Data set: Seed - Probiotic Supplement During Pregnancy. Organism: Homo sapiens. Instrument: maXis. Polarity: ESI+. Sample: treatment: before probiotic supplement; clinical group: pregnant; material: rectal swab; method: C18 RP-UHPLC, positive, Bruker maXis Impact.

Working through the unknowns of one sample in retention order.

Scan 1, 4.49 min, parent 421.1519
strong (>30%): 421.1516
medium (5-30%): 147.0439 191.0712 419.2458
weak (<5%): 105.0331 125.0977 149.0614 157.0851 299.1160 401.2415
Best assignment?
Not annotated.

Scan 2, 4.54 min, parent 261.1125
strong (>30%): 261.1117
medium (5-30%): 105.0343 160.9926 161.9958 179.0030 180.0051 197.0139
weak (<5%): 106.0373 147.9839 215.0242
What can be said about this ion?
No annotation.

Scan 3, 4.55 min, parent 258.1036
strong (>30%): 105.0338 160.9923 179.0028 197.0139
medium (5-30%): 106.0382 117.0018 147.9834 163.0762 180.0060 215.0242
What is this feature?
Reads as calcium adduct ion (CaC10H20NO4+).

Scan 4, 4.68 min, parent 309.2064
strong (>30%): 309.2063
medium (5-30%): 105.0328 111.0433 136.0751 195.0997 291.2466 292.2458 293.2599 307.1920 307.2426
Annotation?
No annotation.

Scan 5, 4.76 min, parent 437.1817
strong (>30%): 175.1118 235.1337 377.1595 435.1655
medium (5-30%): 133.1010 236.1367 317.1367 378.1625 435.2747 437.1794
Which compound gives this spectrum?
Neutral losses: C2H4O2 to 377.1595. Candidate ion formulas, none certain: C23H25N4O5+ 0.24.

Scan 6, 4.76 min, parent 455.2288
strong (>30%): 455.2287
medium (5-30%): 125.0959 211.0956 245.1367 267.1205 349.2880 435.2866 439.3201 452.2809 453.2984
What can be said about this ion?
Unassigned.

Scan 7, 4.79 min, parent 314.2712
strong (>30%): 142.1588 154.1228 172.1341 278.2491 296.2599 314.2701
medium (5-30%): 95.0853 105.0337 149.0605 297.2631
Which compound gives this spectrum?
Neutral losses: H2O to 296.2599, 2 H2O to 278.2491. Fragments with one fitting formula: 154.1228 C9H16NO+, 142.1588 C9H20N+, 95.0853 C7H11+.

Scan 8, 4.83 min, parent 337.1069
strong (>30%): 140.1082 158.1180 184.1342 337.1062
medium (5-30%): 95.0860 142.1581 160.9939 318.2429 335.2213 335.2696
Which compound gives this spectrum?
Fragments with one fitting formula: 142.1581 C9H20N+, 95.0860 C7H11+.

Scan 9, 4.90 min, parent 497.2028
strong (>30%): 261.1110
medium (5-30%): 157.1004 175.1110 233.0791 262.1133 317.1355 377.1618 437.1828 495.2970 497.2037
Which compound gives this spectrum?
Neutral losses: C2H4O2 to 437.1828. Fragments with one fitting formula: 157.1004 C12H13+.

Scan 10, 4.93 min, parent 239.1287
strong (>30%): 105.0333 [C7H5O+]
medium (5-30%): 77.0378 [C6H5+] 106.0360 163.0747 [C10H11O2+ loss of C3H8O2] 237.2344
weak (<5%): 109.0770 123.0433 166.1476 167.1560 179.0673
Which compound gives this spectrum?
Likely formula C13H18O4 ([M+H]+, ion C13H19O4+). Class: Benzene and substituted derivatives.
Chance of each structure for C13H18O4 [M+H]+: 1-(2-hydroxypropoxy)propan-2-yl benzoate, CC(O)COCC(C)OC(=O)c1ccccc1, p=8% | 2-(2-hydroxypropoxy)propyl benzoate, CC(O)COC(C)COC(=O)c1ccccc1, p=6% | 3-(3-hydroxypropoxy)propyl benzoate, O=C(OCCCOCCCO)c1ccccc1, p=6% | 1-(1-hydroxypropan-2-yloxy)propan-2-yl benzoate, CC(CO)OCC(C)OC(=O)c1ccccc1, p=3% | 2-(1-hydroxypropan-2-yloxy)propyl benzoate, CC(CO)OC(C)COC(=O)c1ccccc1, p=3% | something else, p=74%

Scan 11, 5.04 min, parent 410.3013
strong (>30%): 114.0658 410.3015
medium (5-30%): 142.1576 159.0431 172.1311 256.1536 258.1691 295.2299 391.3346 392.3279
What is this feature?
Fragments with one fitting formula: 142.1576 C9H20N+.

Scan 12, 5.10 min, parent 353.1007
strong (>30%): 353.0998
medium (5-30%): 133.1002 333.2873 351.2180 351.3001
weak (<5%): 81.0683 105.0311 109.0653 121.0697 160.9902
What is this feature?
Tentative composition C18H18NaO6+. A better scan would help confirm this.

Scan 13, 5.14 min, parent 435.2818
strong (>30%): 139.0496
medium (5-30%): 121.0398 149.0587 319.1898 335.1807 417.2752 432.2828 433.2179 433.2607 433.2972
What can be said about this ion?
Candidate ion formulas, none certain: C24H39N2O5+ 0.15.

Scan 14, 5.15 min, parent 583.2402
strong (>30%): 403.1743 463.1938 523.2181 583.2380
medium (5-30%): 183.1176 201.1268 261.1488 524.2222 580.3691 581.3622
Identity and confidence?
Neutral losses: C2H4O2 to 523.2181, C6H12O6 to 403.1743.

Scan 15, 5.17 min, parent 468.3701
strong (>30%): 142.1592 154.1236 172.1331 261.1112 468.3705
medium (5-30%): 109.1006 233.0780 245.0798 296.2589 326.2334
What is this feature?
Fragments with one fitting formula: 172.1331 C9H18NO2+, 142.1592 C9H20N+, 109.1006 C8H13+.

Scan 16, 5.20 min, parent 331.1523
strong (>30%): 105.0326 [C7H5O+] 121.0282 [C7H5O2+] 149.0587 [C9H9O2+] 165.0543 [C9H9O3+] 331.1521 [C17H24NaO5+ precursor]
medium (5-30%): 109.1003 [C8H13+] 125.0946 [C8H13O+] 137.0452 150.0618 166.0600
Which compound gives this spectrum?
Tentative composition C17H24NaO5+. A better scan would help confirm this.

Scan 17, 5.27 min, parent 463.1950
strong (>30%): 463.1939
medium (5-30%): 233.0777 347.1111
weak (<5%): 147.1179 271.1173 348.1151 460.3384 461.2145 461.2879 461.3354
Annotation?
Tentative composition C22H32NaO9+. A better scan would help confirm this.

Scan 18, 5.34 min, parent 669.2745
strong (>30%): 549.2320 [C28H37O11+] 609.2536 [C30H41O13+ loss of H5NaO2] 669.2736 [C30H46NaO15+ precursor]
medium (5-30%): 227.1438 287.1617 371.2100 429.1894 [C17H33O12+] 489.2082 [C24H34NaO9+] 550.2351 610.2576
Which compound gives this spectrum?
Tentative composition C30H46NaO15+. A better scan would help confirm this.

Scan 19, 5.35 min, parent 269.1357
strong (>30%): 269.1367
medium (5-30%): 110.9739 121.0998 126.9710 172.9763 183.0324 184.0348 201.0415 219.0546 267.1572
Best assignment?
Tentative composition C14H21O5+. A better scan would help confirm this. Some main peaks are unassigned, so the spectrum may be mixed.

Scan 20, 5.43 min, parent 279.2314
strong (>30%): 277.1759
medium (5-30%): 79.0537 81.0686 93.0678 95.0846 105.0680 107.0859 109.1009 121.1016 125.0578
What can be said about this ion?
Tentative composition C18H31O2+.

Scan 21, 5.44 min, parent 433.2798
strong (>30%): 137.0447 [C5H5N4O+]
medium (5-30%): 138.0471 139.0488 415.2693 [C23H35N4O3+ loss of H2O] 431.2785
weak (<5%): 133.0639 [C9H9O+] 279.2306 416.2747 430.2946 431.2388
What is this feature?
Tentative composition C23H37N4O4+.

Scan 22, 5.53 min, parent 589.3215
strong (>30%): 125.0953 [C8H13O+] 157.0850 [C8H13O3+] 171.1006 [C9H15O3+] 213.1105 [C11H17O4+] 227.1266 [C12H19O4+] 307.0935 [C19H15O4+] 383.2053 [C20H31O7+] 401.2166 [C20H33O8+]
medium (5-30%): 397.2239 415.2311 [C21H35O8+]
Annotation?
Tentative composition C29H49O12+.

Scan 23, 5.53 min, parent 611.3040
strong (>30%): 611.3050 [C29H48NaO12+ precursor]
medium (5-30%): 95.0492 [C6H7O+] 211.0946 [C11H15O4+] 330.2028 423.1982 424.1988 437.2120 553.2610 609.2448 609.4061
Annotation?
Tentative composition C29H48NaO12+.

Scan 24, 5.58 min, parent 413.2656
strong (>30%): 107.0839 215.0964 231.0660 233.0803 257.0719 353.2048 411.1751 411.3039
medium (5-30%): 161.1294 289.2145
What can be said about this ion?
Ion formula C24H38NaO4+; adduct and structure open. Another ion of the same compound would help confirm this.

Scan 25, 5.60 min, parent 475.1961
strong (>30%): 149.0585 [C9H9O2+]
medium (5-30%): 105.0318 [C7H5O+] 149.0227 [C8H5O3+] 150.0626 163.0740 [C10H11O2+] 257.0987 [C12H17O6+] 355.1680 415.1820 473.3022 473.3390
Annotation?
Likely formula C25H30O9 ([M+H]+, ion C25H31O9+). Class: Benzene and substituted derivatives. Another ion of the same compound would help confirm this.

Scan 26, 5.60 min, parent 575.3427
strong (>30%): 125.0952 [C8H13O+] 171.1004 [C9H15O3+] 189.1102 [C9H17O4+] 227.1270 [C12H19O4+] 369.2262 [C20H33O6+] 387.2367 [C20H35O7+]
medium (5-30%): 97.1001 [C7H13+] 245.1377 [C12H21O5+] 415.2319 [C21H35O8+] 557.3317 [C29H49O10+ loss of H2O]
Which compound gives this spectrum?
Tentative composition C29H51O11+.

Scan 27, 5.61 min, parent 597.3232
strong (>30%): 597.3243 [C29H50NaO11+ precursor]
medium (5-30%): 211.0941 227.1259 [C12H19O4+] 409.2176 410.2229 437.2145 [C21H34NaO8+] 595.3438
weak (<5%): 125.0945 [C8H13O+] 171.1008 [C9H15O3+] 387.2363 [C20H35O7+]
What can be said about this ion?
Tentative composition C29H50NaO11+.

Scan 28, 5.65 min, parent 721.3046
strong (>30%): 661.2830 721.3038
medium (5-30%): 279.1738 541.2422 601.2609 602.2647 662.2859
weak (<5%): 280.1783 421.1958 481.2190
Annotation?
Neutral losses: C2H4O2 to 661.2830, C6H12O6 to 541.2422.

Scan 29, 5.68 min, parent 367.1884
strong (>30%): 134.9835 [C3H4O4P+] 152.9932 [C3H6O5P+] 162.9783 [C4H4O5P+] 180.9883 [C4H6O6P+] 268.2617
medium (5-30%): 163.9796 365.1364 365.2314
weak (<5%): 181.9924 199.0023
Which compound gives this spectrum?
Likely formula C16H31O7P ([M+H]+, ion C16H32O7P+). A better scan would help confirm this.

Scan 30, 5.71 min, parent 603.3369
strong (>30%): 171.0995 [C9H15O3+] 227.1263 [C12H19O4+] 299.2568 [C18H35O3+] 397.2204 [C21H33O7+] 415.2310 [C21H35O8+]
medium (5-30%): 97.1000 [C7H13+] 125.0942 [C8H13O+] 189.1100 [C9H17O4+] 398.2251 567.3155 [C30H47O10+ loss of 2 H2O]
What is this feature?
Tentative composition C30H51O12+.

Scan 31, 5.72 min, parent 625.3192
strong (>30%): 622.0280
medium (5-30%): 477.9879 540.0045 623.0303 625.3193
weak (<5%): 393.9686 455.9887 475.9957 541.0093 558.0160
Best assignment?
Tentative composition C30H50NaO12+. Another ion of the same compound would help confirm this. Some main peaks are unassigned, so the spectrum may be mixed.

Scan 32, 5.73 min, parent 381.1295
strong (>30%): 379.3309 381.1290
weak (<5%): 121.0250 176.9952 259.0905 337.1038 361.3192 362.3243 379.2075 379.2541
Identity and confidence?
Tentative composition C20H22NaO6+. A better scan would help confirm this.

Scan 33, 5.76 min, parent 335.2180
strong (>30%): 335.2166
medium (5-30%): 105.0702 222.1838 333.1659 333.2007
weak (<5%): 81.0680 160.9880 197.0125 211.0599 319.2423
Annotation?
Tentative composition C18H32NaO4+.

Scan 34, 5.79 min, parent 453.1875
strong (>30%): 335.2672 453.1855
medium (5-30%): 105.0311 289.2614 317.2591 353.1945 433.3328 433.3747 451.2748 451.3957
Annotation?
Ion formula C24H30NaO7+; adduct and structure open. Another ion of the same compound would help confirm this. Some main peaks are unassigned, so the spectrum may be mixed.
